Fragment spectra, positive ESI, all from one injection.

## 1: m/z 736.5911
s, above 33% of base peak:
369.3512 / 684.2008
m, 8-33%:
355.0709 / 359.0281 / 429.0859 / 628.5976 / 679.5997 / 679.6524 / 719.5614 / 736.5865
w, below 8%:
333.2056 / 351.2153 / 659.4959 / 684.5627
Mass differences fit NH3 to 719.5614. Tentative composition C47H78NO5+. A better scan would help confirm this. Some main peaks are unassigned, so the spectrum may be mixed. Eluted at 490 s.

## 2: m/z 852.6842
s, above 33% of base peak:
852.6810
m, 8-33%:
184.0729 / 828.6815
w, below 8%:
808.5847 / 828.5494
Probably PC O-42:4, C50H94NO7P, as [M+H]+. (p = 0.82). Eluted at 510 s.

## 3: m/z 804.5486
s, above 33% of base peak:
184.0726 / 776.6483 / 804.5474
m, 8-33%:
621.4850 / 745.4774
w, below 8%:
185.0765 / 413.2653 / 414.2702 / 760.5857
Mass differences fit C3H9N to 745.4774. Tentative composition C44H80NNaO8P+. Another ion of the same compound would help confirm this. Eluted at 505 s.

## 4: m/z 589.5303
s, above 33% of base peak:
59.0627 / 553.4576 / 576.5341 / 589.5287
Composition C37H69N2O3+; not identified further. Another ion of the same compound would help confirm this. Some main peaks are unassigned, so the spectrum may be mixed. Eluted at 494 s.

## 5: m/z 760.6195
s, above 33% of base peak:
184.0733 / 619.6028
Mass differences fit C2H8NO4P to 619.6028. Main product ions: 619.6028 C41H79O3+, 184.0733 C5H15NO4P+. Tentative composition C43H87NO7P+. Likely class: Glycerophospholipids. (p = 0.68). Eluted at 504 s.

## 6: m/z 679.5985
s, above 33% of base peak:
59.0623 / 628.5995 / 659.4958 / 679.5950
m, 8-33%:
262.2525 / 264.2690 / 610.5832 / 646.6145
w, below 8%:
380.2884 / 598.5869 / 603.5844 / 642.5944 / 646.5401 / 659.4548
Reads as inorganic or metal-containing ion. A better scan would help confirm this. (p = 0.78). Eluted at 489 s.

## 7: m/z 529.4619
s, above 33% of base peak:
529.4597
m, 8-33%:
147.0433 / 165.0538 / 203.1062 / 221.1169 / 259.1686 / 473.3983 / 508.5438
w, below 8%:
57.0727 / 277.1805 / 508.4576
Mass differences fit C4H8 to 473.3983. Assigned ions: 473.3983 C31H53O3+, 259.1686 C17H23O2+, 221.1169 C13H17O3+, 203.1062 C13H15O2+, 165.0538 C9H9O3+, 147.0433 C9H7O2+. [M+H]+ of C35H60O3; a weak lead is CCCCCCCCCCCCCCCCCCOC(=O)C=Cc1cc(C(C)(C)C)c(O)c(C(C)(C)C)c1 or something close to it. Likely class: Fatty Acyls. (p = 0.51). Eluted at 507 s.
Ranked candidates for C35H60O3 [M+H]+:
  CCCCCCCCCCCCCCCCCCOC(=O)C=Cc1cc(C(C)(C)C)c(O)c(C(C)(C)C)c1 (0.51)
  CCCCCCCCCCCCCCCCCCOC(=O)C=Cc1cc(C(C)(C)C)cc(C(C)(C)C)c1O (0.03)
  none of these (0.46)

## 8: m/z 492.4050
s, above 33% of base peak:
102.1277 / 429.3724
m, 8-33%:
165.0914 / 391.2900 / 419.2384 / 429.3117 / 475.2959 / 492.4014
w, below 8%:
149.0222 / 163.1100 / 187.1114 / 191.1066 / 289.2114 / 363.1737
Tentative composition C30H54NO4+. A better scan would help confirm this. (p = 0.67). Eluted at 511 s.

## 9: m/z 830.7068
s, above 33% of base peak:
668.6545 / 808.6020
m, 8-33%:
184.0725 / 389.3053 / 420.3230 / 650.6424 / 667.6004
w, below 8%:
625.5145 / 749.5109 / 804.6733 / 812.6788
Mass differences fit C6H10O5 to 668.6545, C6H12O6 to 650.6424. Fragment formulas: 668.6545 C42H86NO4+, 667.6004 C45H79O3+, 389.3053 C25H41O3+. Composition C48H96NO9+; not identified further. (p = 0.93). Eluted at 495 s.

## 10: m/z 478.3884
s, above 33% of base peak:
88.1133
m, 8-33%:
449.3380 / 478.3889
Tentative composition C29H52NO4+. A better scan would help confirm this. Eluted at 497 s.

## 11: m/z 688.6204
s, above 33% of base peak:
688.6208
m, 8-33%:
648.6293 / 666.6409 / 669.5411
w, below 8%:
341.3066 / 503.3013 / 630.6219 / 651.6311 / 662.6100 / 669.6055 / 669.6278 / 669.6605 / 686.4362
Composition C42H83NNaO4+; not identified further. Another ion of the same compound would help confirm this. Eluted at 498 s.

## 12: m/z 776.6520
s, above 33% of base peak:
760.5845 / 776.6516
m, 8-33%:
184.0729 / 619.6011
Fragments: 619.6011 C41H79O3+, 184.0729 C5H15NO4P+. Tentative composition C44H91NO7P+. Eluted at 505 s.

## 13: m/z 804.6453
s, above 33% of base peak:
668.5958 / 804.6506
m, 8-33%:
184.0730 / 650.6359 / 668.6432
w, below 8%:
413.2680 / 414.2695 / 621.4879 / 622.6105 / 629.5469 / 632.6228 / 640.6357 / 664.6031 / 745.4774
A weak lead: PC 37:0, C45H90NO8P, [M+H]+. A better scan would help confirm this. (p = 0.67). Eluted at 494 s.

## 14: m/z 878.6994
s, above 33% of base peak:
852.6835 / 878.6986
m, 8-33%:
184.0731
Fragment formulas: 852.6835 C50H95NO7P+, 184.0731 C5H15NO4P+. Ion C52H97NO7P+, likely [M+H]+ of C52H96NO7P; structure open. (p = 0.78). Eluted at 511 s.

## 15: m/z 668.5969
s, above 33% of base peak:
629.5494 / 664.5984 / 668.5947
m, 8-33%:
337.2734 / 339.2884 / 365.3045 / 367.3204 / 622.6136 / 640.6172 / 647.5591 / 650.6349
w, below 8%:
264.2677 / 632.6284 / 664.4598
Composition C42H79NNaO3+; not identified further. A better scan would help confirm this. Eluted at 494 s.

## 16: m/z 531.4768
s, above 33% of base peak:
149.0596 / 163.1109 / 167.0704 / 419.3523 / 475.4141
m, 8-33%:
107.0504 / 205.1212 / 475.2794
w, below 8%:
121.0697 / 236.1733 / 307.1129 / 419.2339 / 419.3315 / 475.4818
Mass differences fit C4H8 to 475.4141. Peaks explained: 475.4141 C31H55O3+, 419.3523 C27H47O3+, 149.0596 C9H9O2+. [M+H]+ of C35H62O3; probably Irganox 1076, CCCCCCCCCCCCCCCCCCOC(=O)CCc1cc(C(C)(C)C)c(O)c(C(C)(C)C)c1 or a near isomer. Likely class: Fatty Acyls. (p = 0.76). Eluted at 493 s.
Ranked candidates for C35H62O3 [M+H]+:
  Irganox 1076, CCCCCCCCCCCCCCCCCCOC(=O)CCc1cc(C(C)(C)C)c(O)c(C(C)(C)C)c1 (0.76)
  none of these (0.24)

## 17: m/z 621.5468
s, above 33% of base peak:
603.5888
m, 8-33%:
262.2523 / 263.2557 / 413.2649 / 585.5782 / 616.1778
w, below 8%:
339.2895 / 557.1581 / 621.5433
Tentative composition C39H73O5+. Some main peaks are unassigned, so the spectrum may be mixed. Eluted at 489 s.

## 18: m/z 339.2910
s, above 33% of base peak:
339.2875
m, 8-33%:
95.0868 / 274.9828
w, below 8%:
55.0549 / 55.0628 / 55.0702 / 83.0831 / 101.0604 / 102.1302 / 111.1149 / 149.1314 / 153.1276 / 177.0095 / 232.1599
Tentative composition C21H39O3+. A better scan would help confirm this. Eluted at 488 s.

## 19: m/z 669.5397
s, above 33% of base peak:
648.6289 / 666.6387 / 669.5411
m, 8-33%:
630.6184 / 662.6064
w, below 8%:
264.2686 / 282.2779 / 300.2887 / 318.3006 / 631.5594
Tentative composition C41H74NaO5+. Another ion of the same compound would help confirm this. Some main peaks are unassigned, so the spectrum may be mixed. Eluted at 498 s.

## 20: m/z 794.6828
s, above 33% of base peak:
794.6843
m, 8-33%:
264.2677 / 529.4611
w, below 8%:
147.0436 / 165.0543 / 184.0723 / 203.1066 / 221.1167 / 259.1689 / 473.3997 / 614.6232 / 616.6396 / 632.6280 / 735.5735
Mass differences fit C6H10O5 to 632.6280, C6H12O6 to 614.6232. Main product ions: 614.6232 C42H80NO+, 264.2677 C18H34N+, 259.1689 C17H23O2+, 221.1167 C13H17O3+, 165.0543 C9H9O3+, 147.0436 C9H7O2+. A weak lead: HexCer 42:1;O2, C48H93NO8, [M+H-H2O]+. (p = 0.52). Eluted at 507 s.

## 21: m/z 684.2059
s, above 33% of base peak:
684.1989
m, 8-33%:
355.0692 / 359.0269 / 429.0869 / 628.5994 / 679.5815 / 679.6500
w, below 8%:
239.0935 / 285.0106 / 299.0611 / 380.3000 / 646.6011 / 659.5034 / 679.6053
Reads as siloxane background ion. A better scan would help confirm this. (p = 0.93). Eluted at 490 s.

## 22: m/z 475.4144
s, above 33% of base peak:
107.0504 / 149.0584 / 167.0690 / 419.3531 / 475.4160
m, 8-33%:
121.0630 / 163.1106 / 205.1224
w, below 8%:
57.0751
Mass differences fit C4H8 to 419.3531. Composition C31H55O3+; not identified further. A better scan would help confirm this. Eluted at 493 s.

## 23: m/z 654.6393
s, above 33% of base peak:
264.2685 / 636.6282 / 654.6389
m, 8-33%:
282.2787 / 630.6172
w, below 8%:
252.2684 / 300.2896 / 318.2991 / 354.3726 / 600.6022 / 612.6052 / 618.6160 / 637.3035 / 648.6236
Mass differences fit H2O to 636.6282, 2 H2O to 618.6160. Peaks explained: 636.6282 C41H82NO3+, 618.6160 C41H80NO2+, 282.2787 C18H36NO+, 264.2685 C18H34N+. Ion C41H84NO4+, likely [M+H]+ of C41H83NO4; structure open. Likely class: Sphingolipids. (p = 0.75). Eluted at 510 s.

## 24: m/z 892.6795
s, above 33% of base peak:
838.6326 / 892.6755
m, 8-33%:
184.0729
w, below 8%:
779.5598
Probably PC 44:5, C52H94NO8P, as [M+H]+. A better scan would help confirm this. (p = 0.79). Eluted at 493 s.

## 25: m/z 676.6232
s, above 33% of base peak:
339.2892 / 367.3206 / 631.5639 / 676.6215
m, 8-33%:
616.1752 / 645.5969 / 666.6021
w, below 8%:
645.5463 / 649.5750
Mass differences fit C2H7N to 631.5639. A weak lead: Cer 41:0;O3, C41H83NO4, [M+Na]+. Another ion of the same compound would help confirm this. (p = 0.71). Eluted at 512 s.

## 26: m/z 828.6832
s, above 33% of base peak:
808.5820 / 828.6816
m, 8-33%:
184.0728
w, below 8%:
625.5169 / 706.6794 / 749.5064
Peaks explained: 625.5169 C34H74O7P+, 184.0728 C5H15NO4P+. Tentative composition C48H95NO7P+. Eluted at 510 s.

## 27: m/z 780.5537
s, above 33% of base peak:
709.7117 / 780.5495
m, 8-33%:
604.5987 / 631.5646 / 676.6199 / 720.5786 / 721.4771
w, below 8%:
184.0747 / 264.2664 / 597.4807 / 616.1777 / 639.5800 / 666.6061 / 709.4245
Mass differences fit C3H9N to 721.4771. Fragment formulas: 721.4771 C41H70O8P+, 631.5646 C41H75O4+, 184.0747 C12H10NO+. Tentative composition C44H79NO8P+. Eluted at 512 s.

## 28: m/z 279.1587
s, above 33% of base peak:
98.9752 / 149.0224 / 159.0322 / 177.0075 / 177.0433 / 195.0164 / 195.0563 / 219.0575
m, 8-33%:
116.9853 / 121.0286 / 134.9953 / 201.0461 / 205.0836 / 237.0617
Fragment formulas: 149.0224 C8H5O3+, 121.0286 C7H5O2+. Ion C16H23O4+, likely [M+H]+ of C16H22O4; structure open. Some main peaks are unassigned, so the spectrum may be mixed. Eluted at 496 s.

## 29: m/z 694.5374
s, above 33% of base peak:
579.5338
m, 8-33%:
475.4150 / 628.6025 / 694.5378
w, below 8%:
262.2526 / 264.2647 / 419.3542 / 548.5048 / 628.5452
Composition C37H77NO8P+; not identified further. A better scan would help confirm this. Eluted at 491 s.

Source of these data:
Organism or sample type: Mus musculus
Preparation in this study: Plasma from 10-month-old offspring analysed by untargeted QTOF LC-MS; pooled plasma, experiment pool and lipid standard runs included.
Sample: treatment: maternal Mediterranean high-fat diet, no BPA; time: 10 months; material: plasma
Dataset: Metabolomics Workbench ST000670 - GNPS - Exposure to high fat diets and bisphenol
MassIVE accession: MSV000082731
